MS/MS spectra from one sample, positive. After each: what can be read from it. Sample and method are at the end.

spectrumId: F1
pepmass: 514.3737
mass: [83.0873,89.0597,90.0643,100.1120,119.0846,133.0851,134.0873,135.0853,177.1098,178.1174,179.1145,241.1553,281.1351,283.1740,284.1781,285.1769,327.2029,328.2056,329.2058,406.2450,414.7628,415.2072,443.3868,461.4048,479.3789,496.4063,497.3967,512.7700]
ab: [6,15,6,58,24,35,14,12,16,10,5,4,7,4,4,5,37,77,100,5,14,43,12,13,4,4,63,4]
Small ions: 100.1120 C6H14N+, 89.0597 C4H9O2+. No confident formula. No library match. Elutes at 1.6 min.

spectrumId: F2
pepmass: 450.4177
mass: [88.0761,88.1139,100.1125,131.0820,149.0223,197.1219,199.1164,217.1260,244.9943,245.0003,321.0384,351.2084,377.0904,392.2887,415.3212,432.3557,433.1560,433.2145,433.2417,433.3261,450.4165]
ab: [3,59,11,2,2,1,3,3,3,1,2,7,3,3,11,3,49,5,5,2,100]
Small ions: 100.1125 C6H14N+, 88.0761 C4H10NO+. No confident formula. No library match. Elutes at 1.7 min.

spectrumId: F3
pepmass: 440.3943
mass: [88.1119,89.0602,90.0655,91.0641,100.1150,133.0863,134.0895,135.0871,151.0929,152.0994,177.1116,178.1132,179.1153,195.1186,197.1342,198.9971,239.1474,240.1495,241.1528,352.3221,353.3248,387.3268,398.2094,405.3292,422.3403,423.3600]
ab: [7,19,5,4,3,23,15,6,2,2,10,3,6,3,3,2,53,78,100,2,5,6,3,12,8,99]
Small ions: 133.0863 C6H13O3+, 89.0602 C4H9O2+, 88.1119 C5H14N+. No confident formula. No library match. Elutes at 2.1 min.

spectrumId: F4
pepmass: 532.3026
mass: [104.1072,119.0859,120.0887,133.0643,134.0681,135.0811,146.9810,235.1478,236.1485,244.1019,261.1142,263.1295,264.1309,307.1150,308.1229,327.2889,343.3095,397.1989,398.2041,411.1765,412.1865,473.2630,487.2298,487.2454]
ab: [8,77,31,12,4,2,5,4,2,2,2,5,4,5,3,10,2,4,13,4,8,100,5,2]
Small ions: 119.0859 C9H11+, 104.1072 C5H14NO+. No confident formula. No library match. Elutes at 2.2 min.

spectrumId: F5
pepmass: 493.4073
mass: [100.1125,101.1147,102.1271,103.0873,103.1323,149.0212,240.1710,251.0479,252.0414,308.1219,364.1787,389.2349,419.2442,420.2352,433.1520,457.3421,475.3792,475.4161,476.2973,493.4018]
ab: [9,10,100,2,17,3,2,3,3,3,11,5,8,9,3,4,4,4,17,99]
Small ions: 102.1271 C6H16N+, 100.1125 C6H14N+. No confident formula. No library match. Elutes at 3.3 min.

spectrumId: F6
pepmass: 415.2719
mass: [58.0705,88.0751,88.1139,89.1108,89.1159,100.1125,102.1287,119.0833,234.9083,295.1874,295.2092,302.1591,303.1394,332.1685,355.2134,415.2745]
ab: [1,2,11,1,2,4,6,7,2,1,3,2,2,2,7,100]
Small ions: 102.1287 C6H16N+, 100.1125 C6H14N+, 88.0751 C4H10NO+. No confident formula. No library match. Elutes at 3.5 min.

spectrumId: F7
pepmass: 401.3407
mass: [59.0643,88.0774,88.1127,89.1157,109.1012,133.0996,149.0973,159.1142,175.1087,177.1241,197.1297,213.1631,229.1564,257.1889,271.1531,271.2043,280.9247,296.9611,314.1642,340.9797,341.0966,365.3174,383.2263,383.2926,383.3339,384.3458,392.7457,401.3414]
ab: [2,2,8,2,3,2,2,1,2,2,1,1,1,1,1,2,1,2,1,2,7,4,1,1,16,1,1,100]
The ion is C27H45O2+. Elutes at 3.8 min.

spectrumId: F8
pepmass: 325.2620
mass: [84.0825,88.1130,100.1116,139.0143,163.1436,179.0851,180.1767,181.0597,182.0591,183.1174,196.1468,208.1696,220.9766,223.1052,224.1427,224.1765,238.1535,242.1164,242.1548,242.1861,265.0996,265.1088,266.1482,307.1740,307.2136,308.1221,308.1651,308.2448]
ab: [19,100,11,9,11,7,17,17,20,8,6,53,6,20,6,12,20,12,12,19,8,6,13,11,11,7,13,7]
Small ions: 163.1436 C7H19N2O2+, 100.1116 C6H14N+, 88.1130 C5H14N+. No confident formula. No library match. Elutes at 3.8 min.

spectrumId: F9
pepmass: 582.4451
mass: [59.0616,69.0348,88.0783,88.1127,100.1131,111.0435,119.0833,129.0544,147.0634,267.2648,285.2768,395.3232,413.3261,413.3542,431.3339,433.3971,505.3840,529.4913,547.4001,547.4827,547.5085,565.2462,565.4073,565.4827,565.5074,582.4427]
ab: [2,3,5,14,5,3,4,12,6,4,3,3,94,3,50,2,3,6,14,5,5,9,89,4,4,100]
Small ions: 100.1131 C6H14N+, 88.1127 C5H14N+. No confident formula. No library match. Elutes at 4.9 min.

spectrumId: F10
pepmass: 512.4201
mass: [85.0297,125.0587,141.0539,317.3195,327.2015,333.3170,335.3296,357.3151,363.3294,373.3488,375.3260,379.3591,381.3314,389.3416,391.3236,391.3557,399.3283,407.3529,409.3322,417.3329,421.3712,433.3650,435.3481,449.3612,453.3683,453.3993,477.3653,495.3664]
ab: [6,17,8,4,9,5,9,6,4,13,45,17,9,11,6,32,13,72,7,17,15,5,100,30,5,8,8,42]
Tentative formulas, best first: C32H54N3O2+ 0.17. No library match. Elutes at 5.0 min.

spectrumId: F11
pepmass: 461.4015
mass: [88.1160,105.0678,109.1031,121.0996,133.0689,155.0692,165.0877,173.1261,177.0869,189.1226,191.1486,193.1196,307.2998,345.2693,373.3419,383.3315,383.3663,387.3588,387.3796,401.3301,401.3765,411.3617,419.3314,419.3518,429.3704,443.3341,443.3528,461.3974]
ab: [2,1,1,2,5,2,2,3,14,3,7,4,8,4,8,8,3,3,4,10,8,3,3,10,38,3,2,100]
assignment: [null,null,null,null,null,null,null,null,null,null,null,null,"C21H39O+",null,null,"C27H43O+ (loss of C3H10O2)","C28H47+ (loss of C2H6O3)",null,null,null,"C28H49O+ (loss of C2H4O2)","C29H47O+ (loss of CH6O2)",null,"C27H47O3+ (loss of C3H6)","C29H49O2+ (loss of CH4O)",null,null,"precursor"]
Best ion formula, uncertain: C30H53O3+. A better scan would help confirm this. (p = 0.77). Elutes at 5.4 min.

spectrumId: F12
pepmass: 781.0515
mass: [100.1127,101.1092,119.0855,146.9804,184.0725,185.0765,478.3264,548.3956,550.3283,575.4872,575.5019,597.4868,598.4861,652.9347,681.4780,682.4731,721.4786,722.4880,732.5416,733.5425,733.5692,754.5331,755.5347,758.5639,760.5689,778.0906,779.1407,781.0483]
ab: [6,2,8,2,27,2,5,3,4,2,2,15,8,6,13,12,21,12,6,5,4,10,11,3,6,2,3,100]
Small ions: 119.0855 C9H11+, 100.1127 C6H14N+. No confident formula. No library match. Elutes at 6.1 min.

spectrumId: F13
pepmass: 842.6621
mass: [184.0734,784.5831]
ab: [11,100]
assignment: ["C5H15NO4P+","C44H83NO8P+ (loss of C4H10)"]
Best ion formula, uncertain: C48H93NO8P+. This ion alone may not settle the call. (p = 0.64). Elutes at 6.4 min.

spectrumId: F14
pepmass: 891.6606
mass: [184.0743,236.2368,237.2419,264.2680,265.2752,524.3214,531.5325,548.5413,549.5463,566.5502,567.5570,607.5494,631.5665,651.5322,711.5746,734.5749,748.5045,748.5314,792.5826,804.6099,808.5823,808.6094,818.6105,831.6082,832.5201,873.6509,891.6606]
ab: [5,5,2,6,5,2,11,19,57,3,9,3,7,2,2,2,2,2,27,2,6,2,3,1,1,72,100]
Likely the lipid Hex2Cer 36:1;O2 (C48H91NO13, [M+H]+). What was isolated is the M+1 isotope of that ion. (p = 0.87). Elutes at 6.5 min.

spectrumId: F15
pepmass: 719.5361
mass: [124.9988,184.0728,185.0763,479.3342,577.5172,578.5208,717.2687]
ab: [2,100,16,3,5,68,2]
The ion is C39H77NO8P+. What was isolated is the M+1 isotope of that ion. (p = 0.97). Elutes at 6.8 min.

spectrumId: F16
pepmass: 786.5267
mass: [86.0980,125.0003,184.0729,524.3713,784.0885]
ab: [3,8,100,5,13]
assignment: [null,null,null,"C26H55NO7P+",null]
Best ion formula, uncertain: C40H78NNaO10P+. This ion alone may not settle the call. (p = 0.53). Elutes at 6.9 min.

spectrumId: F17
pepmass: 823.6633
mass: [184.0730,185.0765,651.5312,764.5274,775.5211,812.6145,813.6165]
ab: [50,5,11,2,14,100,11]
Best ion formula, uncertain: C48H92N2O6P+. Elutes at 7.0 min.

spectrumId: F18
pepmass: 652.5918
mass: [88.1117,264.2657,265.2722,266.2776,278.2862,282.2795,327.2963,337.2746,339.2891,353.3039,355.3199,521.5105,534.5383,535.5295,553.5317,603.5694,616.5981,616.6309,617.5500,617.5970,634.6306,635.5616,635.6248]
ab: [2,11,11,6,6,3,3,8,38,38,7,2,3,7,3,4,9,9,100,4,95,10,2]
assignment: [null,null,null,null,null,null,null,"C21H37O3+","C21H39O3+","C22H41O3+","C22H43O3+",null,null,null,null,null,null,null,"C40H73O4+ (loss of H2O + NH3)",null,null,"C40H75O5+ (loss of NH3)",null]
C40H78NO5+; most likely C40H74O5 as [M+NH4]+. No structure assigned. (p = 0.90). Elutes at 8.3 min.

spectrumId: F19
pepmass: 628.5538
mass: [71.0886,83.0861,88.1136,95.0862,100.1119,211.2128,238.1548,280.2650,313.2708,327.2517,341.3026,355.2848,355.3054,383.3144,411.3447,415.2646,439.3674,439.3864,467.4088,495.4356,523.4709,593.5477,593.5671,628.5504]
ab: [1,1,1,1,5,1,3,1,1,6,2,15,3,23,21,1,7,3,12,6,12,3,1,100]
assignment: [null,"C6H11+",null,null,null,null,null,null,null,"C19H35O4+",null,"C21H39O4+",null,"C23H43O4+","C25H47O4+",null,null,null,"C29H55O4+",null,"C33H63O4+",null,null,"precursor"]
Best ion formula, uncertain: C37H74NO6+. A better scan would help confirm this. (p = 0.77). Elutes at 8.3 min.

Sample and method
Species: Homo sapiens
Clinical group: healthy control
Treatment: peak exercise
Method: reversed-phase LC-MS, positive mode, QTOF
Material: plasma
Title: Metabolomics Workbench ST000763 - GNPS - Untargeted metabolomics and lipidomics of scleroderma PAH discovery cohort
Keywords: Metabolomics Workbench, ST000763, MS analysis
